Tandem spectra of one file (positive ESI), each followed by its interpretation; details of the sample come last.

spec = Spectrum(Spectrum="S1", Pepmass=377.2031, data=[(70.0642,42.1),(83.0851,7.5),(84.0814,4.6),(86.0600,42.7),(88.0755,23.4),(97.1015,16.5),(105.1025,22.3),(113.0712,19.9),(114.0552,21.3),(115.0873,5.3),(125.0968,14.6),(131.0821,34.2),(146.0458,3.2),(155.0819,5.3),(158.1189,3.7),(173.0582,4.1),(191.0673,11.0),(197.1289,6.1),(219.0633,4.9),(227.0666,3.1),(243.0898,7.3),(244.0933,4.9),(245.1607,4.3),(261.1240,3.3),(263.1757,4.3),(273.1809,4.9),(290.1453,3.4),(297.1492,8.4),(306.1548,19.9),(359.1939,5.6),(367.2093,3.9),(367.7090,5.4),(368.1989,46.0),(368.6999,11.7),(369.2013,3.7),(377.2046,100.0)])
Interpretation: Precursor loses H2O to 359.1939. By mass alone: 158.1189 C8H16NO2+, 125.0968 C8H13O+, 115.0873 C5H11N2O+, 114.0552 C5H8NO2+, 113.0712 C5H9N2O+, 105.1025 C4H13N2O+, 97.1015 C7H13+, 88.0755 C4H10NO+, 86.0600 C4H8NO+, 84.0814 C5H10N+, 83.0851 C6H11+. Retention 111 s.

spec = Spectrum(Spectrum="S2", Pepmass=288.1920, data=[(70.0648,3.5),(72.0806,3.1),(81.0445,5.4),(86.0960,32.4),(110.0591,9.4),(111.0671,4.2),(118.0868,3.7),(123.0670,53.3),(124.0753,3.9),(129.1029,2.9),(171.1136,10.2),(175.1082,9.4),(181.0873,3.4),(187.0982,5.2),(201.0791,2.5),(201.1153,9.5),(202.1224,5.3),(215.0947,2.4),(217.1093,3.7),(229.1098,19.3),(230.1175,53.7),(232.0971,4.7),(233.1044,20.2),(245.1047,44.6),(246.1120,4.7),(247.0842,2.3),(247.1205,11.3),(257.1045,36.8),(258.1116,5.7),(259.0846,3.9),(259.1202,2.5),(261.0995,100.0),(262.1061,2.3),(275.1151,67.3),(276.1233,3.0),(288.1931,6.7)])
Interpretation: Tentative composition C13H26N3O4+. Much of the strong signal is not assigned to this ion. Retention 112 s.

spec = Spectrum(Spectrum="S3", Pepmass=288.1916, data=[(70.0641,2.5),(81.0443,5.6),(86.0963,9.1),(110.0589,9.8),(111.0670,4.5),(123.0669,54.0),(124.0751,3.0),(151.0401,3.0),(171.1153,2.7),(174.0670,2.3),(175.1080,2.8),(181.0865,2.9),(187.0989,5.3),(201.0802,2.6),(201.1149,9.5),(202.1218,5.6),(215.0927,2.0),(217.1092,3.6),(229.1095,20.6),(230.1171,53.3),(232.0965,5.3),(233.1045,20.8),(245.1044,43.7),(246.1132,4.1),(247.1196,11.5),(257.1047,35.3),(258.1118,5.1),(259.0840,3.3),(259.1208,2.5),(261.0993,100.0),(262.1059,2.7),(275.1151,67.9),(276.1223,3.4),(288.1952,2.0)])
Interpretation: Tentative composition C13H26N3O4+. Much of the strong signal is not assigned to this ion. Retention 106 s.

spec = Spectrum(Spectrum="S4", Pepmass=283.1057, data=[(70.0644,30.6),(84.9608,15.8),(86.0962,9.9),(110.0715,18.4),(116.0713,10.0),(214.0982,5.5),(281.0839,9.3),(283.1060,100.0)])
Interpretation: [M+Na]+ of C14H16N2O3; a weak lead is cyclo(tyrosyl-prolyl), O=C1NC(Cc2ccc(O)cc2)C(=O)N2CCCC12 or something close to it. Class: Carboxylic acids and derivatives. Another ion of the same compound would help confirm this. Retention 113 s.
Assigned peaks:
  283.1060 precursor
  116.0713 C5H10NO2+ (C9H6NNaO lost)
  86.0962 C5H12N+ (C9H4NNaO3 lost)
  70.0644 C4H8N+

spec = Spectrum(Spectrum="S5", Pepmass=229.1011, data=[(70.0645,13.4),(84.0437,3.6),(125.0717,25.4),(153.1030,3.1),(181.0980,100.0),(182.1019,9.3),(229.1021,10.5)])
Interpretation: [M+H]+ of C10H16N2O2S; a weak lead is cyclo(methionylpropyl), CSCCC1NC(=O)C2CCCN2C1=O or something close to it. Retention 98 s.
Possible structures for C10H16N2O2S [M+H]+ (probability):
  cyclo(methionylpropyl), CSCCC1NC(=O)C2CCCN2C1=O 0.60
  something else 0.40
Assigned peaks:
  229.1021 precursor
  181.0980 C9H13N2O2+ (CH4S lost)
  125.0717 C6H9N2O+ (C4H8OS lost)
  70.0645 C4H8N+ (C6H9NO2S lost)

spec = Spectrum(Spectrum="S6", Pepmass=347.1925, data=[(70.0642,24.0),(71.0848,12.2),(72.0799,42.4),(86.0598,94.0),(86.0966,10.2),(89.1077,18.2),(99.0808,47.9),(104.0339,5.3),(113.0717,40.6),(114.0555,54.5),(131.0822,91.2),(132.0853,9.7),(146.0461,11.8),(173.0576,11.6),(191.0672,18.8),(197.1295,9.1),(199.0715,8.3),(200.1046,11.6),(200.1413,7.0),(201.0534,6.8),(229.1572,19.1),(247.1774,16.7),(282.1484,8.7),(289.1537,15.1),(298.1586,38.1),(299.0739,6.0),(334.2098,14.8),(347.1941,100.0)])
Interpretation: By mass alone: 114.0555 C5H8NO2+, 113.0717 C5H9N2O+, 104.0339 C3H6NO3+, 99.0808 C6H11O+, 89.1077 C4H13N2+, 86.0966 C5H12N+, 86.0598 C4H8NO+, 71.0848 C5H11+. Retention 109 s.

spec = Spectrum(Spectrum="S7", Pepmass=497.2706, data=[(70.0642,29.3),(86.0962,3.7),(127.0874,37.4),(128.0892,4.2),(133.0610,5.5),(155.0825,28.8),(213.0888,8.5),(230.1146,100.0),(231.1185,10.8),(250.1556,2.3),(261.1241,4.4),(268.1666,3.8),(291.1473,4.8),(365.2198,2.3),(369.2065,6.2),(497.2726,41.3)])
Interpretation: [M+H]+ of C22H36N6O7; a weak lead is CCC(C)C(NC(=O)C1CCCN1C(=O)CN)C(=O)N1CCCC1C(=O)NC(CC(N)=O)C(=O)O or something close to it. Class: Polypeptides. Retention 101 s.
Possible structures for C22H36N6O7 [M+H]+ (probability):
  CCC(C)C(NC(=O)C1CCCN1C(=O)CN)C(=O)N1CCCC1C(=O)NC(CC(N)=O)C(=O)O 0.20
  CC(C)CC(NC(=O)C1CCCN1C(=O)CN)C(=O)N1CCCC1C(=O)NC(CC(N)=O)C(=O)O (in silico) 0.06
  something else 0.74
Assigned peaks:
  497.2726 precursor
  261.1241 C14H17N2O3+
  230.1146 C9H16N3O4+
  213.0888 C10H9N6+
  155.0825 C7H11N2O2+
  133.0610 C4H9N2O3+
  127.0874 C6H11N2O+

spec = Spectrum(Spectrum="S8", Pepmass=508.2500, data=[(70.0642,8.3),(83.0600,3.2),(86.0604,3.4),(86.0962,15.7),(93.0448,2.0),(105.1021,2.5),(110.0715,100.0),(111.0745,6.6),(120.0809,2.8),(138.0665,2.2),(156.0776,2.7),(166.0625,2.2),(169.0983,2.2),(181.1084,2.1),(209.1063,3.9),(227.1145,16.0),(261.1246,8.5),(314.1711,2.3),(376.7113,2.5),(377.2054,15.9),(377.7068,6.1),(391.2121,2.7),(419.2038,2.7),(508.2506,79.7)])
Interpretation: Ion C22H34N7O7+, likely [M+H]+ of C22H33N7O7; structure open. This scan alone may not settle the call. Retention 103 s.
Possible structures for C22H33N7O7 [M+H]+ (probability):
  CCC(C)C(NC(=O)CNC(=O)C1CCC(=O)N1)C(=O)NC(Cc1cnc[nH]1)C(=O)NC(C)C(=O)O (in silico) 0.15
  something else 0.85
Assigned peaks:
  508.2506 precursor
  377.2054 C15H29N4O7+ (C7H5N3 lost)
  261.1246 C14H17N2O3+
  227.1145 C9H15N4O3+
  110.0715 C5H8N3+
  86.0962 C5H12N+

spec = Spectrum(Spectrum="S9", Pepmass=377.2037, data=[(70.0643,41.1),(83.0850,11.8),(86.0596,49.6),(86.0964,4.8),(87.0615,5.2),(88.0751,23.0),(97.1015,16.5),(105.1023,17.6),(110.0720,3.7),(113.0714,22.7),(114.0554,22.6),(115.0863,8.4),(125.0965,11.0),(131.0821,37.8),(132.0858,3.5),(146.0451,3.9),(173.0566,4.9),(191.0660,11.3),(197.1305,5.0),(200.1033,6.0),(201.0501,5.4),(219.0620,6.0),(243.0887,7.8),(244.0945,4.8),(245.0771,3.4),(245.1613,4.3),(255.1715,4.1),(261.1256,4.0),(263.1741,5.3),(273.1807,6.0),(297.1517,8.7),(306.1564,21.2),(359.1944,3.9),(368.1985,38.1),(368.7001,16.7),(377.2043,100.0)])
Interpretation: By mass alone: 125.0965 C8H13O+, 115.0863 C5H11N2O+, 114.0554 C5H8NO2+, 113.0714 C5H9N2O+, 105.1023 C4H13N2O+, 97.1015 C7H13+, 88.0751 C4H10NO+, 86.0964 C5H12N+, 86.0596 C4H8NO+, 83.0850 C6H11+. Retention 108 s.

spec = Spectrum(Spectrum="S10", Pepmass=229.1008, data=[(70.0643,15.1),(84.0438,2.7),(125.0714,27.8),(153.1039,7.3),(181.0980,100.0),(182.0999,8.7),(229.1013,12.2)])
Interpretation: [M+H]+ of C10H16N2O2S; a weak lead is cyclo(methionylpropyl), CSCCC1NC(=O)C2CCCN2C1=O or something close to it. Retention 112 s.
Possible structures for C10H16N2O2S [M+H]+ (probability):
  cyclo(methionylpropyl), CSCCC1NC(=O)C2CCCN2C1=O 0.60
  something else 0.40
Assigned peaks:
  229.1013 precursor
  181.0980 C9H13N2O2+ (CH4S lost)
  125.0714 C6H9N2O+ (C4H8OS lost)

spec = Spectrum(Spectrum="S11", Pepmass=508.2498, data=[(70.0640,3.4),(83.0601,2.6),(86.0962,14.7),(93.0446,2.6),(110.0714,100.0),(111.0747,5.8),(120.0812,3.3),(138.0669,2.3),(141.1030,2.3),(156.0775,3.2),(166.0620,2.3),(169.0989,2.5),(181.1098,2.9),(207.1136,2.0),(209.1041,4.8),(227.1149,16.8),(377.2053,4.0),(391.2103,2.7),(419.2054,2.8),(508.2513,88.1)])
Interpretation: Ion C22H34N7O7+, likely [M+H]+ of C22H33N7O7; structure open. Class: Polypeptides. This scan alone may not settle the call. Retention 111 s.
Possible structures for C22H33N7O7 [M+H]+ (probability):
  CCC(C)C(NC(=O)CNC(=O)C1CCC(=O)N1)C(=O)NC(Cc1cnc[nH]1)C(=O)NC(C)C(=O)O (in silico) 0.17
  something else 0.83
Assigned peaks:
  508.2513 precursor
  377.2053 C15H29N4O7+ (C7H5N3 lost)
  227.1149 C9H15N4O3+
  209.1041 C9H13N4O2+
  110.0714 C5H8N3+
  86.0962 C5H12N+

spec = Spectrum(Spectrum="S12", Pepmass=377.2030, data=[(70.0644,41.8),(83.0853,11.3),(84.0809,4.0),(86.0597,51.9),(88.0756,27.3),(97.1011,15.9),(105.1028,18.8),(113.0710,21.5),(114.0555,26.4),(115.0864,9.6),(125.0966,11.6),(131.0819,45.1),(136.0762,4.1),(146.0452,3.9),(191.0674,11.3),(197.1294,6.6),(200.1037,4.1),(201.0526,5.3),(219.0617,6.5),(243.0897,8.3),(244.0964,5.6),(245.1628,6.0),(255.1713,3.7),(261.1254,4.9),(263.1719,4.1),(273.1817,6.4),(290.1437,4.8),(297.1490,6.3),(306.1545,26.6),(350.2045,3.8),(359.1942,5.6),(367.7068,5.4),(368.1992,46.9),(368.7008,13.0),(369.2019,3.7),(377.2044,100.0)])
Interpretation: Precursor loses H2O to 359.1942. By mass alone: 136.0762 C8H10NO+, 131.0819 C5H11N2O2+, 125.0966 C8H13O+, 115.0864 C5H11N2O+, 114.0555 C5H8NO2+, 113.0710 C5H9N2O+, 105.1028 C4H13N2O+, 97.1011 C7H13+, 88.0756 C4H10NO+, 86.0597 C4H8NO+, 84.0809 C5H10N+, 83.0853 C6H11+, 70.0644 C4H8N+. Retention 110 s.

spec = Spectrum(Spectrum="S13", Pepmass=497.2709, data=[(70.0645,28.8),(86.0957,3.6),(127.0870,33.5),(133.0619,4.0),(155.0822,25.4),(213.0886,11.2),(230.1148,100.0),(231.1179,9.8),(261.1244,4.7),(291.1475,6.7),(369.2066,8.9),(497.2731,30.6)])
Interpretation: [M+H]+ of C22H36N6O7; a weak lead is CCC(C)C(NC(=O)C1CCCN1C(=O)CN)C(=O)N1CCCC1C(=O)NC(CC(N)=O)C(=O)O or something close to it. Class: Polypeptides. Retention 100 s.
Possible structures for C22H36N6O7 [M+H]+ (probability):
  CCC(C)C(NC(=O)C1CCCN1C(=O)CN)C(=O)N1CCCC1C(=O)NC(CC(N)=O)C(=O)O 0.30
  CC(C)CC(NC(=O)C1CCCN1C(=O)CN)C(=O)N1CCCC1C(=O)NC(CC(N)=O)C(=O)O (in silico) 0.10
  something else 0.60
Assigned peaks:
  497.2731 precursor
  261.1244 C14H17N2O3+
  230.1148 C9H16N3O4+
  155.0822 C7H11N2O2+
  133.0619 C4H9N2O3+
  127.0870 C6H11N2O+
  70.0645 C4H8N+

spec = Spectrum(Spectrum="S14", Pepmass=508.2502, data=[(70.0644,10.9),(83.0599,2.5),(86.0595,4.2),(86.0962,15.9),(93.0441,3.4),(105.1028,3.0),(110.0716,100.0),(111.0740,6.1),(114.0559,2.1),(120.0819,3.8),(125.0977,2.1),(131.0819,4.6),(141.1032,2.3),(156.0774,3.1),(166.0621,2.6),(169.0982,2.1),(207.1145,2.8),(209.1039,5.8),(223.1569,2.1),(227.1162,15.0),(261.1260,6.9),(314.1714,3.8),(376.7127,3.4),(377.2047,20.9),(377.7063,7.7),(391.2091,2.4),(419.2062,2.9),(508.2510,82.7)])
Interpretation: Ion C22H34N7O7+, likely [M+H]+ of C22H33N7O7; structure open. This scan alone may not settle the call. Retention 102 s.
Possible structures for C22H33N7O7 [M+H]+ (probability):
  CCC(C)C(NC(=O)CNC(=O)C1CCC(=O)N1)C(=O)NC(Cc1cnc[nH]1)C(=O)NC(C)C(=O)O (in silico) 0.17
  something else 0.83
Assigned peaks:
  508.2510 precursor
  377.2047 C15H29N4O7+ (C7H5N3 lost)
  209.1039 C9H13N4O2+
  131.0819 C5H11N2O2+
  110.0716 C5H8N3+
  86.0962 C5H12N+
  86.0595 C4H8NO+
  70.0644 C4H8N+

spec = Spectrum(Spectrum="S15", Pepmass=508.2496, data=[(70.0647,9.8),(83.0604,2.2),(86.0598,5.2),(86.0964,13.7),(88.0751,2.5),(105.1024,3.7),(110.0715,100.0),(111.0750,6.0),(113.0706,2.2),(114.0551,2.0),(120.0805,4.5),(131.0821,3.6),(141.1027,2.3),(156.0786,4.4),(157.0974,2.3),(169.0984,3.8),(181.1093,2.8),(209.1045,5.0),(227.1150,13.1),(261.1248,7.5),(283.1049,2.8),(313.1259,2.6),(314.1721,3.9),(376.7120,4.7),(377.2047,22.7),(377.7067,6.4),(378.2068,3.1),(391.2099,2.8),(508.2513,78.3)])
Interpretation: Ion C22H34N7O7+, likely [M+H]+ of C22H33N7O7; structure open. This scan alone may not settle the call. Retention 101 s.
Possible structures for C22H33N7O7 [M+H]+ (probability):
  CCC(C)C(NC(=O)CNC(=O)C1CCC(=O)N1)C(=O)NC(Cc1cnc[nH]1)C(=O)NC(C)C(=O)O (in silico) 0.15
  something else 0.85
Assigned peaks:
  508.2513 precursor
  377.2047 C15H29N4O7+ (C7H5N3 lost)
  261.1248 C14H17N2O3+
  227.1150 C9H15N4O3+
  209.1045 C9H13N4O2+
  110.0715 C5H8N3+
  86.0964 C5H12N+
  86.0598 C4H8NO+
  70.0647 C4H8N+

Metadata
Organism or sample type: Burkholderia
MS platform: impact
Extract: solid-phase extraction
Time: 48 h
Medium: LB
Strain: Burkholderia thailandensis E264
Project: Burkholderia trimethoprim LB
